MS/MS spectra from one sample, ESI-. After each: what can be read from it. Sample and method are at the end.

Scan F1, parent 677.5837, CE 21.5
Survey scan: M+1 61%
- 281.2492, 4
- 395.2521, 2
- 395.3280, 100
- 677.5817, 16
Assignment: Ion C41H77N2O5-, likely [M-H]- of C41H78N2O5; structure open. Likely class: Carboxylic acids and derivatives. Eluted at 16.2 min.
Possible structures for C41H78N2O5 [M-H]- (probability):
- CCCCCCCCC=CCCCCCCCC(=O)OC(CCCCCCCCC)CCCCCCCC(=O)NC(CCCN)C(=O)O, p=41%
- something else, p=59%
Peak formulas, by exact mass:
- 395.3280 C23H43N2O3-
- 677.5817 C41H77N2O5- precursor

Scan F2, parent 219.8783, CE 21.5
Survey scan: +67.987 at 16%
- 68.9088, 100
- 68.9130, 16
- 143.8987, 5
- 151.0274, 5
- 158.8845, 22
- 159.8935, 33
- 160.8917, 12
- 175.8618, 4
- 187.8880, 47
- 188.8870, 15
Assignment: Likely inorganic or metal-containing ion. Eluted at 16.2 min.

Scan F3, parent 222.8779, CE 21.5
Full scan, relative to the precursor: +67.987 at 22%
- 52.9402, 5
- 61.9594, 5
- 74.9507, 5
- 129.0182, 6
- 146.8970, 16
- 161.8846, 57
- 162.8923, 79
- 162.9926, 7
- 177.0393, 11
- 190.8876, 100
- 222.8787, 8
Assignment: Likely inorganic or metal-containing ion. Eluted at 16.2 min.

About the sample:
Sample origin: Solanum lycopersicum
Mass spectrometer: Thermo Q Exactive Plus Orbitrap
Run details: treatment: hypoxia (48 h waterlogging); method: C30 reversed phase, negative mode; strain: Moneymaker; extract: isopropanol/chloroform/methanol lipid extraction; material: roots; chromatography: Reversed phase; Thermo Accucore C30 (150 x 2.1mm,2.6um)
Data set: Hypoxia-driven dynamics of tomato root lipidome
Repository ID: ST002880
